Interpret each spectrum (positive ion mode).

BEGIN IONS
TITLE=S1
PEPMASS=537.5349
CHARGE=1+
282.2781 100 C18H36NO+
281.2944 35 C18H37N2+
299.3050 19 C18H39N2O+
283.2811 4
END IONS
[M+H]+ of C34H68N2O2; a weak lead is N-[2-(hexadecanoylamino)ethyl]hexadecanamide, CCCCCCCCCCCCCCCC(=O)NCCNC(=O)CCCCCCCCCCCCCCC or something close to it. Estimated probability 0.68. tR 6.4 min.
Ranked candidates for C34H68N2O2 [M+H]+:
- N-[2-(hexadecanoylamino)ethyl]hexadecanamide, CCCCCCCCCCCCCCCC(=O)NCCNC(=O)CCCCCCCCCCCCCCC: 68%
- something else: 32%

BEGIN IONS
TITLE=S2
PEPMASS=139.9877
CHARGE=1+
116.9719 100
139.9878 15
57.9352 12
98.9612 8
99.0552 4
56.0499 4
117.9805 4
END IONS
Reads as inorganic or metal-containing ion. A better scan would help confirm this. Estimated probability 0.78. tR 6.4 min.

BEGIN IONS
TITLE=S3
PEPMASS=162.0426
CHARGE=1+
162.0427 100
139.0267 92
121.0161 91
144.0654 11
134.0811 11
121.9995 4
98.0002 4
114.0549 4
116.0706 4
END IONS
Likely calcium adduct ion: CaC2H10N4O2+. Estimated probability 0.67. tR 6.4 min.

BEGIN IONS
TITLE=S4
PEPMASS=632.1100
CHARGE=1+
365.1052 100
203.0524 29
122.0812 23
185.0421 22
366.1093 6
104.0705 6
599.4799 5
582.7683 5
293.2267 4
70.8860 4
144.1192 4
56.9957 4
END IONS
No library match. Formula: undetermined. Fragments with one fitting formula: 122.0812 C4H12NO3+, 104.0705 C4H10NO2+. tR 6.4 min.

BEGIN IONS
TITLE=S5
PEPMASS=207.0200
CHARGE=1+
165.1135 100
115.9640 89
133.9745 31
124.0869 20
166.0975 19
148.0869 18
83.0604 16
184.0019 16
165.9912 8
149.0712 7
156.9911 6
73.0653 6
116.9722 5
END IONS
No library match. Formula: undetermined. tR 6.4 min.

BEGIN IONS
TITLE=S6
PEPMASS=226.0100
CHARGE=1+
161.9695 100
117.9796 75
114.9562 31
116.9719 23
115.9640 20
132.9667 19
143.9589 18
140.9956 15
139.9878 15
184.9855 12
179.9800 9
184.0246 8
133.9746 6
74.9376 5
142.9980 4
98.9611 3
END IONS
Reads as inorganic or metal-containing ion. Estimated probability 0.80. tR 6.4 min.

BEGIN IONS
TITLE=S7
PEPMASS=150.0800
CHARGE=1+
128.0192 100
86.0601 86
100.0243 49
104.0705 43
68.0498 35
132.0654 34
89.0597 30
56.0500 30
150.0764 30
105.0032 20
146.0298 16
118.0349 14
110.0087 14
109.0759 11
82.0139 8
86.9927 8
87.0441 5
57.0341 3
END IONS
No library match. Formula: undetermined. Fragments with one fitting formula: 109.0759 C6H9N2+, 56.0500 C3H6N+. tR 6.4 min.

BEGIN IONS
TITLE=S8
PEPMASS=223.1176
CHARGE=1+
73.0286 100 C3H5O2+ (loss of C6H14O4)
89.0597 66 C4H9O2+ (loss of C5H10O4)
133.0858 27
117.0909 13 C6H13O2+ (loss of C3H6O4)
73.0650 12 C4H9O+ (loss of C5H10O5)
195.1229 10 C8H19O5+ (loss of CO)
164.0814 9
196.0109 3
END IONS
[M+H]+ of C9H18O6; best candidate, uncertain: 2-[2-[2-(2-hydroxyethoxy)ethoxy]ethoxy]ethyl formate, O=COCCOCCOCCOCCO. Estimated probability 0.53. tR 6.5 min.
Ranked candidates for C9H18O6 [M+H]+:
- 2-[2-[2-(2-hydroxyethoxy)ethoxy]ethoxy]ethyl formate, O=COCCOCCOCCOCCO: 53%
- something else: 47%

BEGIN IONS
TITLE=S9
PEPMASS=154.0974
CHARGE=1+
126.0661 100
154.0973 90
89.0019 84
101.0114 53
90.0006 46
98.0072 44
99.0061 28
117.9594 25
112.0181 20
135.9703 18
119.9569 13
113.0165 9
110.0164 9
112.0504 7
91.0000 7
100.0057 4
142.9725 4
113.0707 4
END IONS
Likely formula C7H11N3O ([M+H]+, ion C7H12N3O+). Much of the strong signal is not assigned to this ion. tR 6.5 min.

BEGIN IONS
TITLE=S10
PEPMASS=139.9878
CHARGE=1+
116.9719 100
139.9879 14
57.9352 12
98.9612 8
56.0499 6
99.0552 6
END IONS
Reads as inorganic or metal-containing ion. A better scan would help confirm this. Estimated probability 0.78. tR 6.5 min.

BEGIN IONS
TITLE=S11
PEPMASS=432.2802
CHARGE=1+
89.0597 100 C4H9O2+ (*CCOCCO)
133.0859 65
177.1123 18 C8H17O4+ (*CCOCCOCCOCCO)
365.1055 15
415.2538 14 C18H39O10+ (loss of NH3)
203.0526 6
87.0442 6 C4H7O2+
END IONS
Likely Nonaethylene glycol, OCCOCCOCCOCCOCCOCCOCCOCCOCCO (C18H38O10, [M+NH4]+). Estimated probability 0.87. tR 6.6 min.
Ranked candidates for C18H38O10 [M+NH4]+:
- Nonaethylene glycol, OCCOCCOCCOCCOCCOCCOCCOCCOCCO: 87%
- something else: 13%

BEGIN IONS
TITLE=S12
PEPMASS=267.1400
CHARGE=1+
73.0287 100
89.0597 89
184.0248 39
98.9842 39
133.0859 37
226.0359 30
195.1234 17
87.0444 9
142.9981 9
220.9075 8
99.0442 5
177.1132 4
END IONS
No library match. Formula: undetermined. Fragments with one fitting formula: 99.0442 C5H7O2+, 89.0597 C4H9O2+, 87.0444 C4H7O2+, 73.0287 C3H5O2+. tR 6.6 min.

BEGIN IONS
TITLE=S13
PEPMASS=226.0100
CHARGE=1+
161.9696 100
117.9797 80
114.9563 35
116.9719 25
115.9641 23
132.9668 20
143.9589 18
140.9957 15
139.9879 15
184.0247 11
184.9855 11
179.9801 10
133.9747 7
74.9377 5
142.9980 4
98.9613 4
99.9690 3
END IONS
Reads as inorganic or metal-containing ion. Estimated probability 0.80. tR 6.6 min.

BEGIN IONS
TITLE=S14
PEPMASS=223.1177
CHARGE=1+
73.0286 100 C3H5O2+ (loss of C6H14O4)
89.0597 68 C4H9O2+ (loss of C5H10O4)
133.0857 26
117.0909 13 C6H13O2+ (loss of C3H6O4)
73.0649 11 C4H9O+ (loss of C5H10O5)
164.0816 11
195.1227 10 C8H19O5+ (loss of CO)
196.0117 7
200.9724 3
END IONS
[M+H]+ of C9H18O6; best candidate, uncertain: 2-[2-[2-(2-hydroxyethoxy)ethoxy]ethoxy]ethyl formate, O=COCCOCCOCCOCCO. Class: Carboxylic acids and derivatives. Estimated probability 0.53. tR 6.6 min.
Ranked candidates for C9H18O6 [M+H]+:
- 2-[2-[2-(2-hydroxyethoxy)ethoxy]ethoxy]ethyl formate, O=COCCOCCOCCOCCO: 53%
- something else: 47%

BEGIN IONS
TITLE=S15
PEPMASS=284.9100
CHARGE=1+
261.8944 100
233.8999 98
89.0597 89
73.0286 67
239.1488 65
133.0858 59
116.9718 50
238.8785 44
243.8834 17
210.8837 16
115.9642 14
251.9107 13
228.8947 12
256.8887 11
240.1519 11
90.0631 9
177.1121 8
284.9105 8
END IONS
Reads as inorganic or metal-containing ion. Estimated probability 0.80. tR 6.6 min.

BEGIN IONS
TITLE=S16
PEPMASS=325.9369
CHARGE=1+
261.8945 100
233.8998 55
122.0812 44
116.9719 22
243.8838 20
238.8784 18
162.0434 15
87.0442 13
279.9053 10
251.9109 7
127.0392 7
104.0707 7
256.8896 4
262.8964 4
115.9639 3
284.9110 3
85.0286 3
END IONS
Reads as inorganic or metal-containing ion. Estimated probability 0.80. tR 6.7 min.

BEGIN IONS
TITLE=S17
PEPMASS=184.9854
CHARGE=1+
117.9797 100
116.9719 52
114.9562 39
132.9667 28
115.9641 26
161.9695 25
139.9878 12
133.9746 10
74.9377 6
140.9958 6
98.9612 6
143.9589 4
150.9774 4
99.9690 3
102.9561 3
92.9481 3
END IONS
Reads as inorganic or metal-containing ion. Estimated probability 0.80. tR 6.7 min.

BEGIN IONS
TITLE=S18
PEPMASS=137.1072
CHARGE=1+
137.1072 100 precursor
111.0553 4
95.0605 4 C5H7N2+ (loss of C3H6)
109.0759 3 C6H9N2+ (loss of C2H4)
119.0603 2
96.0807 2 C6H10N+ (loss of C2H3N)
96.0442 1
56.0499 1 C3H6N+ (loss of C5H7N)
96.0554 1
110.0711 1
97.0760 1 C5H9N2+ (loss of C3H4)
110.0596 1
120.0444 1
68.0497 1 C4H6N+ (loss of C4H7N)
121.0762 1 C7H9N2+ (loss of CH4)
94.0650 1 C6H8N+ (loss of C2H5N)
END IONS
Ion formula C8H13N2+; adduct and structure open. Estimated probability 1.00. tR 6.7 min.

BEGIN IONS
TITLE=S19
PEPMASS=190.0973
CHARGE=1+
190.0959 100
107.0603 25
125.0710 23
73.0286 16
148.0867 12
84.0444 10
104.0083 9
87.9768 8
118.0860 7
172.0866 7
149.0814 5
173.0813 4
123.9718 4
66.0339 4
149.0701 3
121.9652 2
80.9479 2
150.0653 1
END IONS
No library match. Formula: undetermined. Mass differences fit H2O to 172.0866, C2H2O to 148.0867. Fragments with one fitting formula: 172.0866 C10H10N3+, 150.0653 C7H8N3O+, 148.0867 C8H10N3+, 107.0603 C6H7N2+, 84.0444 C4H6NO+, 66.0339 C4H4N+. tR 6.7 min.

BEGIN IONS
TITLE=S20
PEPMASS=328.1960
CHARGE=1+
89.0597 100 C4H9O2+ (*CCOCCO)
73.0286 62 C3H5O2+
133.0858 57
283.1746 42 C12H27O7+ (loss of CH3NO)
263.8901 16
177.1116 15 C8H17O4+ (*CCOCCOCCOCCO)
235.8945 9
90.9767 7
311.1685 5 C13H27O8+ (loss of NH3)
195.1229 5 C8H19O5+ (loss of C5H11NO3)
118.9672 4
END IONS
Likely O=COCCOCCOCCOCCOCCOCCO (C13H26O8, [M+NH4]+). Estimated probability 0.75. tR 6.7 min.
Ranked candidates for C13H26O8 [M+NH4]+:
- O=COCCOCCOCCOCCOCCOCCO: 75%
- something else: 25%

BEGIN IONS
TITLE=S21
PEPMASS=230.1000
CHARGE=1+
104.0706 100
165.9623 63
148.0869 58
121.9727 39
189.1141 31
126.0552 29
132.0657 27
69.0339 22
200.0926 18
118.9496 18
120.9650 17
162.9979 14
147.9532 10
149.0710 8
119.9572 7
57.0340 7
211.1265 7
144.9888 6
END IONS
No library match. Formula: undetermined. Fragments with one fitting formula: 148.0869 C8H10N3+, 132.0657 C5H10NO3+, 104.0706 C4H10NO2+, 57.0340 C3H5O+. tR 6.8 min.

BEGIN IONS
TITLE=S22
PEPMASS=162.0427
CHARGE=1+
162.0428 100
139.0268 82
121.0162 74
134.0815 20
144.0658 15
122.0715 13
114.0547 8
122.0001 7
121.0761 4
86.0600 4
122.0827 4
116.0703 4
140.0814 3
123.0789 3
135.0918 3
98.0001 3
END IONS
Likely calcium adduct ion: CaC2H10N4O2+. Estimated probability 0.67. tR 6.8 min.

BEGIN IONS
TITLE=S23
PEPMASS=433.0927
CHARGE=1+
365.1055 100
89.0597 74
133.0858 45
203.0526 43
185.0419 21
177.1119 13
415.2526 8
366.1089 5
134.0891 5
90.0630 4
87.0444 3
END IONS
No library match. Ranked ion formulas (unconfirmed): C21H21O8S+ 0.21; C19H22NaO8S+ 0.16. Fragments with one fitting formula: 89.0597 C4H9O2+. tR 6.8 min.

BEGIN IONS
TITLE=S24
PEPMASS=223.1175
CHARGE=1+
73.0286 100 C3H5O2+ (loss of C6H14O4)
89.0597 83 C4H9O2+ (loss of C5H10O4)
133.0858 26
117.0909 21 C6H13O2+ (loss of C3H6O4)
73.0650 18 C4H9O+ (loss of C5H10O5)
195.1224 12 C8H19O5+ (loss of CO)
164.0819 4
END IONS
[M+H]+ of C9H18O6; best candidate, uncertain: 2-[2-[2-(2-hydroxyethoxy)ethoxy]ethoxy]ethyl formate, O=COCCOCCOCCOCCO. Estimated probability 0.53. tR 6.8 min.
Ranked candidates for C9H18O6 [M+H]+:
- 2-[2-[2-(2-hydroxyethoxy)ethoxy]ethoxy]ethyl formate, O=COCCOCCOCCOCCO: 53%
- something else: 47%

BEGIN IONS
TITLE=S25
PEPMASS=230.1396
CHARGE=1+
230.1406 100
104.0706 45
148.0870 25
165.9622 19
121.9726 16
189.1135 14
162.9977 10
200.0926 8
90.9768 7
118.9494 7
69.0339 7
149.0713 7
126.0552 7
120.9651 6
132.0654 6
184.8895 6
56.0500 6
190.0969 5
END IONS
Ion formula probably C12H16N5+. This spectrum alone may not be enough to confirm it. tR 6.8 min.

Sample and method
Source given for the study: environmental samples
Instrument: Q Exactive
Preparation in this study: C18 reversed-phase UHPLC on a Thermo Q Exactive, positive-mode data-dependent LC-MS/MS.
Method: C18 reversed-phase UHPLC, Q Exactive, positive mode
Project: EMP 500 Metabolomics
Repository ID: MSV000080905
